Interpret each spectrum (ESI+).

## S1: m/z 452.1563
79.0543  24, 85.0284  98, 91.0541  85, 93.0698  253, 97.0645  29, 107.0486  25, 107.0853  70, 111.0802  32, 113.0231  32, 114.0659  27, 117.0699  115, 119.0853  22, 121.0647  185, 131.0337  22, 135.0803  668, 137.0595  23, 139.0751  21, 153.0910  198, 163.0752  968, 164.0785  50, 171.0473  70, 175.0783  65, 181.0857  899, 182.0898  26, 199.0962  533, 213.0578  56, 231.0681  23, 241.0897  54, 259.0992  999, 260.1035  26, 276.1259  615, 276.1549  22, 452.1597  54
Peaks explained: 259.0992 C12H19O4S+, 163.0752 C10H11O2+. Best ion formula, uncertain: C18H30NO10S+. Eluted at 137 s.

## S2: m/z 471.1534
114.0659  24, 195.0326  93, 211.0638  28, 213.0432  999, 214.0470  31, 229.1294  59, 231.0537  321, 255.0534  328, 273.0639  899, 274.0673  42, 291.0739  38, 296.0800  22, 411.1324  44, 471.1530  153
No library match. Tentative formulas, best first: C19H27N4O8S+ (100% of fragment height). Eluted at 150 s.

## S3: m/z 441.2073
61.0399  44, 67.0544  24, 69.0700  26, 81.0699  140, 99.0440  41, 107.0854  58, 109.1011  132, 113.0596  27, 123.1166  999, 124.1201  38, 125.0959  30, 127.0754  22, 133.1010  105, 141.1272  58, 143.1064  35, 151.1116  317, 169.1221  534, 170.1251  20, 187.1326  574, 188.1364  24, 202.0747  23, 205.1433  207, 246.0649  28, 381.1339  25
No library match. No confident formula. By mass alone: 169.1221 C10H17O2+, 151.1116 C10H15O+, 141.1272 C9H17O+, 133.1010 C10H13+, 123.1166 C9H15+, 109.1011 C8H13+, 107.0854 C8H11+, 81.0699 C6H9+. Eluted at 134 s.

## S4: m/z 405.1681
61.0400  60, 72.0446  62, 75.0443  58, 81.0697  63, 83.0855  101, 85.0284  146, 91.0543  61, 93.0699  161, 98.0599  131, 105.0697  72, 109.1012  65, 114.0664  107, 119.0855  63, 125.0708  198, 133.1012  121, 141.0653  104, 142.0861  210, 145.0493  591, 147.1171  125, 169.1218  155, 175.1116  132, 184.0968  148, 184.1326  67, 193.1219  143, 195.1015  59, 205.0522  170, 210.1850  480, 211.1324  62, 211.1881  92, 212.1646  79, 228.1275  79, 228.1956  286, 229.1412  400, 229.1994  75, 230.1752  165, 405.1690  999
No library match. No confident formula. By mass alone: 147.1171 C11H15+, 142.0861 C7H12NO2+, 141.0653 C6H9N2O2+, 133.1012 C10H13+, 125.0708 C6H9N2O+, 98.0599 C5H8NO+, 93.0699 C7H9+, 85.0284 C4H5O2+. Eluted at 144 s.

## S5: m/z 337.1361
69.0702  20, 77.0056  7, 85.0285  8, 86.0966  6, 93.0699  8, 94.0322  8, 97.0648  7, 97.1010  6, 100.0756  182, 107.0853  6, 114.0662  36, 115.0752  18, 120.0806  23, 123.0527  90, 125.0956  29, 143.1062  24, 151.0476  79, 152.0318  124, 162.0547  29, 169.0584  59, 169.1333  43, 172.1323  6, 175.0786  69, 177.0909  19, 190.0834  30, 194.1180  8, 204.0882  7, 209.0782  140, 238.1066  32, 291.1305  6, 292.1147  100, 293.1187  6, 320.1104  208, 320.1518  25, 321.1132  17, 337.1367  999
Peaks explained: 320.1104 C14H19NNaO6+, 292.1147 C13H19NNaO5+, 209.0782 C9H14NaO4+, 152.0318 C5H7NNaO3+, 123.0527 C4H8N2NaO+, 100.0756 C5H10NO+. Best ion formula, uncertain: C14H22N2NaO6+. Likely class: Carboxylic acids and derivatives. Eluted at 133 s.

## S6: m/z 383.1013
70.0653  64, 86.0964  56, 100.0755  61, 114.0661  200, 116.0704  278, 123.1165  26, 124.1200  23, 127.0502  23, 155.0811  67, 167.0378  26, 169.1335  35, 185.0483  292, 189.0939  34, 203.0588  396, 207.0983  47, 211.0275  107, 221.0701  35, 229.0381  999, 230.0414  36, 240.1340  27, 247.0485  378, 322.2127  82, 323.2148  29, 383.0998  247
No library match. Tentative formulas, best first: C15H19N4O6S+ (90% of fragment height). By mass alone: 116.0704 C5H10NO2+, 114.0661 C4H8N3O+, 100.0755 C5H10NO+, 86.0964 C5H12N+, 70.0653 C4H8N+. Eluted at 140 s.

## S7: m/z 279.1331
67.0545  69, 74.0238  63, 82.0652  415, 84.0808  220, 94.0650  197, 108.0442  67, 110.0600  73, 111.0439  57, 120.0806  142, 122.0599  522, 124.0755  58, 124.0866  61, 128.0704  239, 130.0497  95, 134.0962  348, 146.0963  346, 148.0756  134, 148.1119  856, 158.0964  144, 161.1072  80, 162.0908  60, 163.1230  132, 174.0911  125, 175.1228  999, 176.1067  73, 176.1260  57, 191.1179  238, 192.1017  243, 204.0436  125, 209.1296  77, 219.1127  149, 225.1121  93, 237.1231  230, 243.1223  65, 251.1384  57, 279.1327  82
Fragments: 175.1228 C11H15N2+, 148.1119 C10H14N+, 122.0599 C7H8NO+, 82.0652 C5H8N+. Best ion formula, uncertain: C14H19N2O4+. Eluted at 146 s.

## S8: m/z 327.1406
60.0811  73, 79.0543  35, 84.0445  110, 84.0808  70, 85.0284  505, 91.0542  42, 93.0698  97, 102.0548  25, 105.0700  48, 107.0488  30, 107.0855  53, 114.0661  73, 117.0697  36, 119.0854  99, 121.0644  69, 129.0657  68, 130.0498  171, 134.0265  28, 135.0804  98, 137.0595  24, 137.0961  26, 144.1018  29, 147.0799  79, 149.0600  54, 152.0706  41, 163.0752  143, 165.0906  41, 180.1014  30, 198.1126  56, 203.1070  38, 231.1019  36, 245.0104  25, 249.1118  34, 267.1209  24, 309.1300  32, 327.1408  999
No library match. Tentative formulas, best first: C12H19N6O5+ (100% of fragment height). Top candidate: [M+H]+ of C12H18N6O5. By mass alone: 135.0804 C9H11O+, 130.0498 C5H8NO3+, 119.0854 C9H11+, 114.0661 C4H8N3O+, 93.0698 C7H9+, 85.0284 C4H5O2+, 84.0445 C4H6NO+, 60.0811 C3H10N+. Possible markers: 85.0284 (the acylcarnitine marker), 84.0445 (glutamate or glutamine fragment). Eluted at 142 s.

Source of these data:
Sample origin: Homo sapiens
Acquired on: Q Exactive
Material: urine
Clinical group: type 1 diabetes, overweight
Method: C18 RP-UHPLC, positive mode, Q Exactive
Study: IIN - Seed Urine Data
